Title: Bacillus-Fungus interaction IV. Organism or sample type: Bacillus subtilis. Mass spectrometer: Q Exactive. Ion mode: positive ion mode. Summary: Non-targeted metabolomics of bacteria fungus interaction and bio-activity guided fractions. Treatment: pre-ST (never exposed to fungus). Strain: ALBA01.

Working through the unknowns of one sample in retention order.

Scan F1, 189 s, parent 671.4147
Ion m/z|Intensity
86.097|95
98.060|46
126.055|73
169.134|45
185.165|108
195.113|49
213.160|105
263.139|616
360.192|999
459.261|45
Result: C35H55N6O7+; most likely C35H54N6O7 as [M+H]+. No structure assigned. Class: Polypeptides.

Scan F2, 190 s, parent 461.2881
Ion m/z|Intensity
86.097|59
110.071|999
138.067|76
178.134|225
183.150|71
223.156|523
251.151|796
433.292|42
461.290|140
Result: Low-mass fragments fit 138.067 C6H8N3O+, 110.071 C5H8N3+, 86.097 C5H12N+. Commonly read as 110.071 (histidine immonium), though other structures fit.

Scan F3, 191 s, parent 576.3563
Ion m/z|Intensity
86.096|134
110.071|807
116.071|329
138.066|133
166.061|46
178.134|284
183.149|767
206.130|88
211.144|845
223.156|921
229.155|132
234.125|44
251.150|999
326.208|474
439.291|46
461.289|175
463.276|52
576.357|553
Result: Low-mass fragments fit 138.066 C6H8N3O+, 116.071 C5H10NO2+, 110.071 C5H8N3+, 86.096 C5H12N+. Commonly read as 110.071 (histidine immonium), though other structures fit.

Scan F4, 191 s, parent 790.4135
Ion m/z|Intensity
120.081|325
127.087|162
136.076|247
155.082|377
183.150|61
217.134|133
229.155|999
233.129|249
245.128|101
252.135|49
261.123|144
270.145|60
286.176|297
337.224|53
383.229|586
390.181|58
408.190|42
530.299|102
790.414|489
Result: Likely CCC(C)C(NC(=O)C1CCCN1C(=O)CNC(=O)C1CCCN1C(=O)C(Cc1ccccc1)NC(=O)C1CCCN1C(=O)C(N)Cc1ccc(O)cc1)C(=O)O or a close isomer (C41H55N7O9, [M+H]+).
Ranked candidates for C41H55N7O9 [M+H]+: CCC(C)C(NC(=O)C1CCCN1C(=O)CNC(=O)C1CCCN1C(=O)C(Cc1ccccc1)NC(=O)C1CCCN1C(=O)C(N)Cc1ccc(O)cc1)C(=O)O: 0.72; none of these: 0.28

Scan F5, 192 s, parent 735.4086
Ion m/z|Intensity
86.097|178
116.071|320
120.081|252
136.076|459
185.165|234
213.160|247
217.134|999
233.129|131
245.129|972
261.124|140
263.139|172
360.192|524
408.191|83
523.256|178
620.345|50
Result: Tentatively CC(C)CC(N)C(=O)NC(C(=O)NC(Cc1ccc(O)cc1)C(=O)N1CCCC1C(=O)NC(Cc1ccccc1)C(=O)N1CCCC1C(=O)O)C(C)C or a related isomer (C39H54N6O8, [M+H]+). Class: Polypeptides.
Ranked candidates for C39H54N6O8 [M+H]+: CC(C)CC(N)C(=O)NC(C(=O)NC(Cc1ccc(O)cc1)C(=O)N1CCCC1C(=O)NC(Cc1ccccc1)C(=O)N1CCCC1C(=O)O)C(C)C: 0.51; none of these: 0.49

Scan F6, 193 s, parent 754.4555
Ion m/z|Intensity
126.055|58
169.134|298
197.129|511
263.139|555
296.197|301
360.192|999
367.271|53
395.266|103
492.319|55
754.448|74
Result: Low-mass fragments fit 169.134 C9H17N2O+, 126.055 C6H8NO2+.

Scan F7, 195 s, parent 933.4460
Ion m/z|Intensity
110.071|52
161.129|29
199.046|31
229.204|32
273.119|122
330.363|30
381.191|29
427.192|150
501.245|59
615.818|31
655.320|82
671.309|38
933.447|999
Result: Low-mass fragments fit 161.129 C7H17N2O2+, 110.071 C5H8N3+. Commonly read as 110.071 (histidine immonium), though other structures fit.

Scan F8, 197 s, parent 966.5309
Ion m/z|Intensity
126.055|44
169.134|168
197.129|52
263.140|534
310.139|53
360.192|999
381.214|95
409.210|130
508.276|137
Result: C48H72N9O12+; most likely C48H71N9O12 as [M+H]+. No structure assigned.

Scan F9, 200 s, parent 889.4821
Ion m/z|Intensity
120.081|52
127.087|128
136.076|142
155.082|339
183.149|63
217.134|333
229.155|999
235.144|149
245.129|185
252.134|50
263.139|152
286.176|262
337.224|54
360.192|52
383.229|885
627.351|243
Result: Tentatively CCC(C)C(NC(=O)C1CCCN1C(=O)CNC(=O)C1CCCN1C(=O)C(Cc1ccccc1)NC(=O)C1CCCN1C(=O)C(Cc1ccc(O)cc1)NC(=O)C(N)C(C)C)C(=O)O or a related isomer (C46H64N8O10, [M+H]+). Class: Carboxylic acids and derivatives.
Ranked candidates for C46H64N8O10 [M+H]+: CCC(C)C(NC(=O)C1CCCN1C(=O)CNC(=O)C1CCCN1C(=O)C(Cc1ccccc1)NC(=O)C1CCCN1C(=O)C(Cc1ccc(O)cc1)NC(=O)C(N)C(C)C)C(=O)O: 0.37; CCC(C)C(NC(=O)C1CCCN1C(=O)CNC(=O)C1CCCN1C(=O)C(Cc1ccccc1)NC(=O)C1CCCN1C(=O)C(NC(=O)C(N)Cc1ccc(O)cc1)C(C)C)C(=O)O (in silico): 0.03; none of these: 0.60

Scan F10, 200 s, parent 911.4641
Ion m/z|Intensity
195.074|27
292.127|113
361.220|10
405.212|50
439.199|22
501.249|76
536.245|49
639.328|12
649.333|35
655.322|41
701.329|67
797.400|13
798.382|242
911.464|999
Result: Tentatively CCC(C)C(NC(=O)C1CCCN1C(=O)CNC(=O)C1CCCN1C(=O)C(Cc1ccccc1)NC(=O)C1CCCN1C(=O)C(Cc1ccc(O)cc1)NC(=O)C(N)C(C)C)C(=O)O or a related isomer (C46H64N8O10, [M+Na]+). Class: Carboxylic acids and derivatives.
Ranked candidates for C46H64N8O10 [M+Na]+: CCC(C)C(NC(=O)C1CCCN1C(=O)CNC(=O)C1CCCN1C(=O)C(Cc1ccccc1)NC(=O)C1CCCN1C(=O)C(Cc1ccc(O)cc1)NC(=O)C(N)C(C)C)C(=O)O: 0.57; none of these: 0.43

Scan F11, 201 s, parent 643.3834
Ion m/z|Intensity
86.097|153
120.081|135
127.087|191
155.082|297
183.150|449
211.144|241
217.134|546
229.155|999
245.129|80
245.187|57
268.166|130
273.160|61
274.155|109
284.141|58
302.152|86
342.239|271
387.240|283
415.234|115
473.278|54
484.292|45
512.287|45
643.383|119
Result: Tentatively CCC(C)C(NC(=O)C1CCCN1C(=O)C(Cc1ccccc1)NC(=O)C1CCCN1C(=O)CN)C(=O)NC(CC(C)C)C(=O)O or a related isomer (C33H50N6O7, [M+H]+). Class: Polypeptides.

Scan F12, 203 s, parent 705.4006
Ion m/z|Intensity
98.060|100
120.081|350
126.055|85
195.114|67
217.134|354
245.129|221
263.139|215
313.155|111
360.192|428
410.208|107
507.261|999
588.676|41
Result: C38H53N6O7+; most likely C38H52N6O7 as [M+H]+. No structure assigned.

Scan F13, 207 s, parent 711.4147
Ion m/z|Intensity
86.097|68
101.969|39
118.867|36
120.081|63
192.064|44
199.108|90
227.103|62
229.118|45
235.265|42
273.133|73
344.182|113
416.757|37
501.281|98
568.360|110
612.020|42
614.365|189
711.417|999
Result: C34H56N8NaO7+; most likely C34H56N8O7 as [M+Na]+. No structure assigned. Another ion of the same compound would help confirm this.

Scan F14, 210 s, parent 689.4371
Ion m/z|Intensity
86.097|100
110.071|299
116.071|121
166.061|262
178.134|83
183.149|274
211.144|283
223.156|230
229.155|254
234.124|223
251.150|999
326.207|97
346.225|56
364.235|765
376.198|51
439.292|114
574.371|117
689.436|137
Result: Tentatively CC(C)CC(N)C(=O)NC(Cc1cnc[nH]1)C(=O)NC(CC(C)C)C(=O)N1CCCC1C(=O)NC(CC(C)C)C(=O)N1CCCC1C(=O)O or a related isomer (C34H56N8O7, [M+H]+). Class: Polypeptides.
Ranked candidates for C34H56N8O7 [M+H]+: CC(C)CC(N)C(=O)NC(Cc1cnc[nH]1)C(=O)NC(CC(C)C)C(=O)N1CCCC1C(=O)NC(CC(C)C)C(=O)N1CCCC1C(=O)O: 0.37; none of these: 0.63

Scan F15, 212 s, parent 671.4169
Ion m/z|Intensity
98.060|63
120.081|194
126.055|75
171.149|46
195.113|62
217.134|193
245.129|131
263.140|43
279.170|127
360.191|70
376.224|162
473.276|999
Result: Low-mass fragments fit 126.055 C6H8NO2+, 120.081 C8H10N+, 98.060 C5H8NO+. Commonly read as 120.081 (phenylalanine immonium), though other structures fit. Tentative formulas, best first: C40H55N4O5+ 0.10.

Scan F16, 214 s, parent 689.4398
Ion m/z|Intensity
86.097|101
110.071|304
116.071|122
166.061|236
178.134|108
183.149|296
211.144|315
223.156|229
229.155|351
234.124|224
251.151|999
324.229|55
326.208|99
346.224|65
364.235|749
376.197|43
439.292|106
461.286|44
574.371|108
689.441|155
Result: Low-mass fragments fit 116.071 C5H10NO2+, 110.071 C5H8N3+, 86.097 C5H12N+. Commonly read as 110.071 (histidine immonium), though other structures fit.

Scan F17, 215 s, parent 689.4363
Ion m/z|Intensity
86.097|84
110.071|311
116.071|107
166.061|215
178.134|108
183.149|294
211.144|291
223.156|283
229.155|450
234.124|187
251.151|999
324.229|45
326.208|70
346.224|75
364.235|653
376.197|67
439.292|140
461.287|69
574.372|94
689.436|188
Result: Tentatively CC(C)CC(N)C(=O)NC(Cc1cnc[nH]1)C(=O)NC(CC(C)C)C(=O)N1CCCC1C(=O)NC(CC(C)C)C(=O)N1CCCC1C(=O)O or a related isomer (C34H56N8O7, [M+H]+). Class: Polypeptides.
Ranked candidates for C34H56N8O7 [M+H]+: CC(C)CC(N)C(=O)NC(Cc1cnc[nH]1)C(=O)NC(CC(C)C)C(=O)N1CCCC1C(=O)NC(CC(C)C)C(=O)N1CCCC1C(=O)O: 0.37; none of these: 0.63

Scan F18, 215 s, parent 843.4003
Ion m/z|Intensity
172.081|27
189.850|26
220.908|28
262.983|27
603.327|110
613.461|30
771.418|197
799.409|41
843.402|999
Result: Mass differences fit CO2 to 799.409. C41H56N8NaO10+; most likely C41H56N8O10 as [M+Na]+. No structure assigned. Another ion of the same compound would help confirm this.

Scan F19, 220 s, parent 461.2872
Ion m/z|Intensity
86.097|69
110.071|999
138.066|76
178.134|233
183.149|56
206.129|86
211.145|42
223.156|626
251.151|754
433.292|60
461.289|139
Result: Low-mass fragments fit 138.066 C6H8N3O+, 110.071 C5H8N3+, 86.097 C5H12N+. Commonly read as 110.071 (histidine immonium), though other structures fit. Tentative formulas, best first: C23H37N6O4+ 0.17.
